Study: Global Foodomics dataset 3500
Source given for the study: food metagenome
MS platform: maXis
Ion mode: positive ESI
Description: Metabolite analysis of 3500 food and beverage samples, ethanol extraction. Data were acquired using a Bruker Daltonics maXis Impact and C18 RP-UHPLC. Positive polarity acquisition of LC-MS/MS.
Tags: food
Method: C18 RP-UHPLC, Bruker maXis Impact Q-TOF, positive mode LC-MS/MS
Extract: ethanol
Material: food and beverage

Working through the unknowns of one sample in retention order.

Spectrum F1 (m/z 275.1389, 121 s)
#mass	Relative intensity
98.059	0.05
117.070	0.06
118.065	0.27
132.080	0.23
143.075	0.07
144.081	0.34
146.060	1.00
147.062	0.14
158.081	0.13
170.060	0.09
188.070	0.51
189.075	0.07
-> [M+H]+ of C15H18N2O3; a weak lead is 3-(1H-indol-3-yl)-2-(2-methylpropanamido)propanoic acid, CC(C)C(=O)NC(Cc1c[nH]c2ccccc12)C(=O)O or something close to it. Confidence 0.52.
Assigned peaks: 188.070 = C11H10NO2+ (loss of C4H9NO) | 170.060 = C11H8NO+ | 158.081 = C7H12NO3+ | 146.060 = C9H8NO+ | 144.081 = C10H10N+ | 118.065 = C8H8N+ | 117.070 = C9H9+

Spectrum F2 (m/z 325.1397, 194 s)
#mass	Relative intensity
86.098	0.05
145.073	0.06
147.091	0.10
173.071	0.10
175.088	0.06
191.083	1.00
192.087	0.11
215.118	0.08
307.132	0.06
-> The ion is C15H21N2O6+. A better scan would help confirm this.

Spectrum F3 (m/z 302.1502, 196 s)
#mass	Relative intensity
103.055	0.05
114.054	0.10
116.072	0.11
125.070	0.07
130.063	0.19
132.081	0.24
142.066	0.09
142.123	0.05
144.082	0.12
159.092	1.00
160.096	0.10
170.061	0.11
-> [M+H]+ of C16H19N3O3; probably trp-pro, NC(Cc1c[nH]c2ccccc12)C(=O)N1CCCC1C(=O)O or a near isomer. Class: Carboxylic acids and derivatives. Confidence 0.84.
Assigned peaks: 170.061 = C11H8NO+ | 159.092 = C10H11N2+ | 144.082 = C10H10N+ | 142.123 = C8H16NO+ | 142.066 = C10H8N+ | 132.081 = C9H10N+ | 116.072 = C5H10NO2+ | 103.055 = C8H7+
Structure candidates for C16H19N3O3 [M+H]+, most likely first: trp-pro, NC(Cc1c[nH]c2ccccc12)C(=O)N1CCCC1C(=O)O (84%) | something else (16%)

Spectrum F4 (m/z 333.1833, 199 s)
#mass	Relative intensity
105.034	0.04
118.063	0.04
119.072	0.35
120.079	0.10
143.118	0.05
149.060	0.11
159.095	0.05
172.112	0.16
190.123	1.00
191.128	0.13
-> Low-mass fragments fit 172.112 C12H14N+, 143.118 C7H15N2O+. No confident formula. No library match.

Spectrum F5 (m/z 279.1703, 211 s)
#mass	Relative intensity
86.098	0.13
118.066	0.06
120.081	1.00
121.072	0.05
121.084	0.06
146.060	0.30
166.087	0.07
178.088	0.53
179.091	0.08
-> [M+H]+ of C15H22N2O3; a weak lead is H-Phe-Leu-OH, CC(C)CC(NC(=O)C(N)Cc1ccccc1)C(=O)O or something close to it. Confidence 0.50.
Assigned peaks: 166.087 = C9H12NO2+ | 146.060 = C9H8NO+ | 120.081 = C8H10N+ | 118.066 = C8H8N+

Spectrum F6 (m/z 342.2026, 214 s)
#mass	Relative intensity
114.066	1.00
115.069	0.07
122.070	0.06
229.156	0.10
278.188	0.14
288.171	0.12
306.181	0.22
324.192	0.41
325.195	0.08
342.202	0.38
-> Tentative composition C16H28N3O5+. This spectrum alone may not be enough to confirm it. Confidence 0.69.
Assigned peaks: 342.202 = C16H28N3O5+ (precursor) | 324.192 = C16H26N3O4+ (loss of H2O) | 306.181 = C16H24N3O3+ (loss of 2 H2O) | 288.171 = C16H22N3O2+ (loss of 3 H2O) | 229.156 = C11H21N2O3+ | 114.066 = C4H8N3O+

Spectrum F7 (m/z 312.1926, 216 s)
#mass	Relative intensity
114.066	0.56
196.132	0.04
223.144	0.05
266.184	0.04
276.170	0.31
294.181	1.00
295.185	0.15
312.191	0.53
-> Ranked ion formulas (unconfirmed): C15H26N3O4+ (56% of fragment height). Top candidate: [M+H]+ of C15H25N3O4. Assuming C15H26N3O4+: fragment formulas: 294.181 C15H24N3O3+, 276.170 C15H22N3O2+, 223.144 C12H19N2O2+, 196.132 C11H18NO2+, 114.066 C4H8N3O+. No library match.

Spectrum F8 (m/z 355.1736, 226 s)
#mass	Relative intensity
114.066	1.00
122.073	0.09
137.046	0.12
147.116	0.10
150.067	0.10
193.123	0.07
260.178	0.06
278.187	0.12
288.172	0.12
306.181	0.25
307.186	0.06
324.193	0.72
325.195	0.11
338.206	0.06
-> Tentative composition C16H28NaO7+. A better scan would help confirm this.

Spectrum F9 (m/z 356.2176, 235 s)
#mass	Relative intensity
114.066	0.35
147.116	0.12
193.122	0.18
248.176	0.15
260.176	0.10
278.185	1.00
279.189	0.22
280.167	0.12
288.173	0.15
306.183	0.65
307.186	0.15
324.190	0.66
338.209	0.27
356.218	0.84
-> Likely formula C17H29N3O5 ([M+H]+, ion C17H30N3O5+).

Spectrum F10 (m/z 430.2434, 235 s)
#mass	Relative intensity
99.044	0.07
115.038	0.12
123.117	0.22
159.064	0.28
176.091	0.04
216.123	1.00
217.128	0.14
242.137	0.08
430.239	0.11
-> Likely COC(=O)CCC(=O)OCCN1C(C)(C)CC(OC(=O)CCC(=O)OC)CC1(C)C (C21H35NO8, [M+H]+). Class: Carboxylic acids and derivatives. Confidence 0.78.
Assigned peaks: 430.239 = C21H36NO8+ (precursor) | 216.123 = C10H18NO4+ | 176.091 = C7H14NO4+ | 159.064 = C7H11O4+ (piece *CCOC(=O)CCC(=O)OC) | 123.117 = C9H15+ | 115.038 = C5H7O3+ (piece *C(=O)CCC(=O)OC) | 99.044 = C5H7O2+
Structure candidates for C21H35NO8 [M+H]+, most likely first: COC(=O)CCC(=O)OCCN1C(C)(C)CC(OC(=O)CCC(=O)OC)CC1(C)C (78%) | something else (22%)

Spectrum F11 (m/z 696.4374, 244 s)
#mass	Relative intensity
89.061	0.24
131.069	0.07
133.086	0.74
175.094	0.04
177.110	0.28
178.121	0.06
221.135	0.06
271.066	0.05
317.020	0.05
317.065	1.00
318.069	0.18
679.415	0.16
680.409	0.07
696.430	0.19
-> Tentative composition C30H66NO16+.

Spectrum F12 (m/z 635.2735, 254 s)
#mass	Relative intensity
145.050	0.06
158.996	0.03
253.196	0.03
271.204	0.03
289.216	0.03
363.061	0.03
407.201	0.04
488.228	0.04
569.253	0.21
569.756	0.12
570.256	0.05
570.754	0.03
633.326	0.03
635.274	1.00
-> Tentative composition C33H39N4O9+. A better scan would help confirm this.

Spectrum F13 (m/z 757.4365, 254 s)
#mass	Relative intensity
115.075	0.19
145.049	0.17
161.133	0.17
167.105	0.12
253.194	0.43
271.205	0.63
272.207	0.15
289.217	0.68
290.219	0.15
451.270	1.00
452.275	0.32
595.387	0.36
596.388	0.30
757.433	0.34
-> [M+H]+ of C39H64O14; a weak lead is CC1CCC2(OC1)OC1CC3C4CC(OC5OC(CO)C(OC6OC(CO)C(O)C(O)C6O)C(O)C5O)C5CC(O)CCC5(C)C4CCC3(C)C1C2C or something close to it. Class: Steroids and steroid derivatives. Confidence 0.51.
Assigned peaks: 757.433 = C39H65O14+ (precursor) | 595.387 = C33H55O9+ | 451.270 = C25H39O7+ | 289.217 = C19H29O2+ | 271.205 = C19H27O+ | 161.133 = C12H17+ | 145.049 = C6H9O4+ | 115.075 = C6H11O2+

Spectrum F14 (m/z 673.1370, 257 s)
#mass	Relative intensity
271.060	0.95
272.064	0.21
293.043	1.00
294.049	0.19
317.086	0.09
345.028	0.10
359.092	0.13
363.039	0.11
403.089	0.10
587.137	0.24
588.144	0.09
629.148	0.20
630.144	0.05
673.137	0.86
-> [M+Na]+ of C29H30O17; a weak lead is Malonylapiin, O=C(O)CC(=O)OCC1OC(Oc2cc(O)c3c(=O)cc(-c4ccc(O)cc4)oc3c2)C(OC2OCC(O)(CO)C2O)C(O)C1O or something close to it. Class: Flavonoids. Confidence 0.52.
Assigned peaks: 673.137 = C29H30NaO17+ (precursor) | 629.148 = C28H30NaO15+ (loss of CO2) | 587.137 = C26H28NaO14+ (loss of C3H2O3) | 403.089 = C16H19O12+ | 363.039 = C7H16NaO15+ | 359.092 = C22H15O5+ | 345.028 = C7H14NaO14+ | 317.086 = C11H18NaO9+ | 293.043 = C15H10NaO5+ | 271.060 = C15H11O5+
Structure candidates for C29H30O17 [M+Na]+, most likely first: Malonylapiin, O=C(O)CC(=O)OCC1OC(Oc2cc(O)c3c(=O)cc(-c4ccc(O)cc4)oc3c2)C(OC2OCC(O)(CO)C2O)C(O)C1O (11%) | something else (89%)

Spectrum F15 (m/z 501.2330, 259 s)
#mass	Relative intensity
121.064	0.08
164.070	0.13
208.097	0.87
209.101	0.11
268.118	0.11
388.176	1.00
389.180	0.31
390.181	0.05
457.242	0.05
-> Tentative composition C24H37O11+. A better scan would help confirm this.

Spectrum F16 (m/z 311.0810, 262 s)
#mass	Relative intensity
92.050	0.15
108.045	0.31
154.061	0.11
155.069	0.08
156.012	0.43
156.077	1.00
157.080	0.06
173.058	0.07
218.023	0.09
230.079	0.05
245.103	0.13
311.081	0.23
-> Likely Sulfadimethoxine, COc1cc(NS(=O)(=O)c2ccc(N)cc2)nc(OC)n1 (C12H14N4O4S, [M+H]+). Class: Benzene and substituted derivatives. Confidence 0.79.
Assigned peaks: 311.081 = C12H15N4O4S+ (precursor) | 245.103 = C12H13N4O2+ (loss of H2O2S) | 218.023 = C6H8N3O4S+ (piece *S(=O)(=O)Nc1cc(OC)nc(OC)n1) | 156.077 = C6H10N3O2+ (piece *Nc1cc(OC)nc(OC)n1) | 156.012 = C6H6NO2S+ (piece *S(=O)(=O)c1ccc(N)cc1) | 154.061 = C6H8N3O2+ (piece *Nc1cc(OC)nc(OC)n1) | 108.045 = C6H6NO+ | 92.050 = C6H6N+ (piece *c1ccc(N)cc1)
Structure candidates for C12H14N4O4S [M+H]+, most likely first: Sulfadimethoxine, COc1cc(NS(=O)(=O)c2ccc(N)cc2)nc(OC)n1 (79%) | sulphamoprine, COc1cc(OC)nc(NS(=O)(=O)c2ccc(N)cc2)n1 (9%) | Sulfadoxine, COc1ncnc(NS(=O)(=O)c2ccc(N)cc2)c1OC (5%) | something else (7%)

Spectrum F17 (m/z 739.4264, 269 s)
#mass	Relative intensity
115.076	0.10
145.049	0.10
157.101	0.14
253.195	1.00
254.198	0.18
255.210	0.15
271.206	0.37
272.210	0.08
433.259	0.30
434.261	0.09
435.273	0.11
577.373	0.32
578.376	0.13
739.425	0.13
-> [M+H-H2O]+ of C39H64O14; a weak lead is CC(CCC1(O)OC2CC3C4CC=C5CC(OC6OC(CO)C(O)C(O)C6O)CCC5(C)C4CCC3(C)C2C1C)COC1OC(CO)C(O)C(O)C1O or something close to it. Class: Steroids and steroid derivatives. Confidence 0.51.
Assigned peaks: 739.425 = C39H63O13+ (precursor) | 577.373 = C33H53O8+ | 433.259 = C25H37O6+ | 271.206 = C19H27O+ | 253.195 = C19H25+ | 157.101 = C12H13+ | 145.049 = C6H9O4+ | 115.076 = C6H11O2+
Structure candidates, most likely first: CC(CCC1(O)OC2CC3C4CC=C5CC(OC6OC(CO)C(O)C(O)C6O)CCC5(C)C4CCC3(C)C2C1C)COC1OC(CO)C(O)C(O)C1O as [M+H-H2O]+ (13%) | Funkioside C, CC1CCC2(OC1)OC1CC3C4CC=C5CC(OC6OC(CO)C(OC7OC(CO)C(O)C(O)C7O)C(O)C6O)CCC5(C)C4CCC3(C)C1C2C as [M+H]+ (13%) | Melongoside F, CC1CCC2(OC1)OC1CC3C4CC=C5CC(OC6OC(CO)C(O)C(O)C6OC6OC(CO)C(O)C(O)C6O)CCC5(C)C4CCC3(C)C1C2C as [M+H]+ (7%) | CC1CCC2(OC1)OC1CC3C4CC=C5CC(OC6OC(CO)C(O)C(OC7OC(CO)C(O)C(O)C7O)C6O)CCC5(C)C4CCC3(C)C1C2C as [M+H]+ (4%) | something else (63%)

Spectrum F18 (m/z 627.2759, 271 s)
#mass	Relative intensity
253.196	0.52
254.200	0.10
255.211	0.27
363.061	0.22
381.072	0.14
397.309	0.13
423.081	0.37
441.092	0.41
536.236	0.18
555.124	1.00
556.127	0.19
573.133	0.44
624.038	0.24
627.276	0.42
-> No confident formula. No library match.

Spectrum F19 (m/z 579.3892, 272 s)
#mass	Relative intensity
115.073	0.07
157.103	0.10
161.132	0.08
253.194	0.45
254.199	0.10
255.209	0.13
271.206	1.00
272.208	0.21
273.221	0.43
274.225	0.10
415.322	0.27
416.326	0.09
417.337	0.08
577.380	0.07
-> [M+H]+ of C33H54O8; a weak lead is Timosaponin a1, CC1CCC2(OC1)OC1CC3C4CCC5CC(OC6OC(CO)C(O)C(O)C6O)CCC5(C)C4CCC3(C)C1C2C or something close to it. A better scan would help confirm this. Confidence 0.67.
Assigned peaks: 417.337 = C27H45O3+ | 415.322 = C27H43O3+ | 273.221 = C19H29O+ | 271.206 = C19H27O+ | 161.132 = C12H17+
Structure candidates, most likely first: Timosaponin a1, CC1CCC2(OC1)OC1CC3C4CCC5CC(OC6OC(CO)C(O)C(O)C6O)CCC5(C)C4CCC3(C)C1C2C as [M+H]+ (18%) | Asparagoside B, CC(CCC1(O)OC2CC3C4CCC5CC(O)CCC5(C)C4CCC3(C)C2C1C)COC1OC(CO)C(O)C(O)C1O as [M+H-H2O]+ (6%) | something else (76%)

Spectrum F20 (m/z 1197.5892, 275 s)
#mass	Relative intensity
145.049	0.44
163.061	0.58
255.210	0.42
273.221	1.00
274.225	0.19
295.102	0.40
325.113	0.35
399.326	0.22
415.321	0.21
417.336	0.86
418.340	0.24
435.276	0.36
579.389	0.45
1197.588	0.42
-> [M+H]+ of C56H92O27; a weak lead is CC1CCC2(OC1)OC1CC3C4CCC5CC(OC6OC(CO)C(OC7OC(CO)C(O)C(OC8OC(CO)C(O)C(OC9OCC(O)C(O)C9O)C8O)C7OC7OC(CO)C(O)C(O)C7O)C(O)C6O)CCC5(C)C4CCC3(C)C1C2C or something close to it. Class: Steroids and steroid derivatives. Confidence 0.52.
Assigned peaks: 1197.588 = C56H93O27+ (precursor) | 435.276 = C25H39O6+ | 417.336 = C27H45O3+ | 415.321 = C27H43O3+ | 399.326 = C27H43O2+ | 325.113 = C12H21O10+ | 295.102 = C11H19O9+ | 273.221 = C19H29O+ | 255.210 = C19H27+ | 163.061 = C6H11O5+ | 145.049 = C6H9O4+

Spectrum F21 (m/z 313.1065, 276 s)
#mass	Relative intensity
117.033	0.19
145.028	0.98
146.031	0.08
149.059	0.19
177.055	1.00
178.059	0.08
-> Likely formula C18H16O5 ([M+H]+, ion C18H17O5+). Confidence 0.86.
Assigned peaks: 177.055 = C10H9O3+ | 149.059 = C9H9O2+ | 145.028 = C9H5O2+ | 117.033 = C8H5O+
Structure candidates, most likely first: phenacyl 3-(4-hydroxy-3-methoxyphenyl)prop-2-enoate, COc1cc(C=CC(=O)OCC(=O)c2ccccc2)ccc1O as [M+H]+ (17%) | 2-Feruloyl-1-(4-Hydroxyphenyl)-1,2-ethanediol, COc1cc(C=CC(=O)OCC(O)c2ccc(O)cc2)ccc1O as [M+H-H2O]+ (9%) | something else (74%)

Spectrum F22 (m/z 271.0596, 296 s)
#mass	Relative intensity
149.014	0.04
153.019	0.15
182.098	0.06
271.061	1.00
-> Tentative composition C15H11O5+. Class: Flavonoids. A better scan would help confirm this. Confidence 0.88.
Assigned peaks: 271.061 = C15H11O5+ (precursor) | 153.019 = C7H5O4+

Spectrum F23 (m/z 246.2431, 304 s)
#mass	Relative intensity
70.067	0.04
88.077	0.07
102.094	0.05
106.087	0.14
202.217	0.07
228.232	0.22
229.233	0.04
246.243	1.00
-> The ion is C14H32NO2+. A better scan would help confirm this. Confidence 0.98.
Assigned peaks: 246.243 = C14H32NO2+ (precursor) | 228.232 = C14H30NO+ (loss of H2O) | 202.217 = C12H28NO+ (loss of C2H4O) | 88.077 = C4H10NO+
Structure candidates, most likely first: 2-[decyl(2-hydroxyethyl)amino]ethanol, CCCCCCCCCCN(CCO)CCO as [M+H]+ (9%) | Myristic acid, CCCCCCCCCCCCCC(=O)O as [M+NH4]+ (6%) | something else (85%)

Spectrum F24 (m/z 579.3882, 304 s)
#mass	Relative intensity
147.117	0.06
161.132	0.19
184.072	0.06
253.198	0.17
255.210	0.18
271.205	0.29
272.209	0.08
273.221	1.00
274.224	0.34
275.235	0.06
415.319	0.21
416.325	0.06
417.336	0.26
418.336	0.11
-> [M+H]+ of C33H54O8; a weak lead is Timosaponin a1, CC1CCC2(OC1)OC1CC3C4CCC5CC(OC6OC(CO)C(O)C(O)C6O)CCC5(C)C4CCC3(C)C1C2C or something close to it. Confidence 0.68.
Assigned peaks: 417.336 = C27H45O3+ | 273.221 = C19H29O+ | 271.205 = C19H27O+ | 161.132 = C12H17+ | 147.117 = C11H15+
Structure candidates, most likely first: Timosaponin a1, CC1CCC2(OC1)OC1CC3C4CCC5CC(OC6OC(CO)C(O)C(O)C6O)CCC5(C)C4CCC3(C)C1C2C as [M+H]+ (19%) | Asparagoside B, CC(CCC1(O)OC2CC3C4CCC5CC(O)CCC5(C)C4CCC3(C)C2C1C)COC1OC(CO)C(O)C(O)C1O as [M+H-H2O]+ (7%) | something else (74%)

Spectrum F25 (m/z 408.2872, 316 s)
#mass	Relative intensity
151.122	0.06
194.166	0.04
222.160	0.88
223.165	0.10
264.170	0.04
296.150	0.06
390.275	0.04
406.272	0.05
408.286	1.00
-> Ranked ion formulas (unconfirmed): C22H38N3O4+ (73% of fragment height). Top candidate: [M+H]+ of C22H37N3O4. Assuming C22H38N3O4+: peaks explained: 390.275 C22H36N3O3+, 222.160 C12H20N3O+, 194.166 C11H20N3+, 151.122 C9H15N2+. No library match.

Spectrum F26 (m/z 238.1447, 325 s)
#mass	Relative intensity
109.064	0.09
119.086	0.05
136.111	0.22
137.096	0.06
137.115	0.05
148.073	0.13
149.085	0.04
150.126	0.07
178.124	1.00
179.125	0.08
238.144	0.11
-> Likely formula C13H19NO3 ([M+H]+, ion C13H20NO3+). A better scan would help confirm this. Confidence 0.78.
Assigned peaks: 238.144 = C13H20NO3+ (precursor) | 178.124 = C11H16NO+ (loss of C2H4O2) | 137.096 = C9H13O+ | 136.111 = C9H14N+ | 119.086 = C9H11+

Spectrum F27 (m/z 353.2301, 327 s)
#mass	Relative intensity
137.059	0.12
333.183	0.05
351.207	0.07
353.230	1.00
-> Tentative composition C18H34NaO5+. A better scan would help confirm this.

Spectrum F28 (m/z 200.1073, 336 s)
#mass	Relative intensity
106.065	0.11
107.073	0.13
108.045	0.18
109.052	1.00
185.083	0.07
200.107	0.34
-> [M+H]+ of C13H13NO; a weak lead is 3-(4-methylanilino)phenol, Cc1ccc(Nc2cccc(O)c2)cc1 or something close to it. Class: Benzene and substituted derivatives. Confidence 0.50.
Assigned peaks: 200.107 = C13H14NO+ (precursor) | 109.052 = C6H7NO+• | 108.045 = C6H6NO+ (loss of C7H8) | 107.073 = C7H9N+• | 106.065 = C7H8N+ (loss of C6H6O)

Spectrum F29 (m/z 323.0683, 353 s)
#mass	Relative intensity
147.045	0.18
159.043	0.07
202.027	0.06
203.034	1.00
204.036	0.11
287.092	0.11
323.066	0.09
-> [M+H]+ of C16H15ClO5; best candidate, uncertain: CC(C)(Cl)C(O)COc1c2ccoc2cc2oc(=O)ccc12. Class: Coumarins and derivatives. Confidence 0.56.
Assigned peaks: 323.066 = C16H16ClO5+ (precursor) | 287.092 = C16H15O5+ (loss of HCl) | 203.034 = C11H7O4+ | 159.043 = C10H7O2+ | 147.045 = C9H7O2+
Structure candidates for C16H15ClO5 [M+H]+, most likely first: CC(C)(Cl)C(O)COc1c2ccoc2cc2oc(=O)ccc12 (56%) | CC(C)(Cl)C(O)COc1coc2cc3oc(=O)ccc3cc12 (in silico) (3%) | something else (41%)
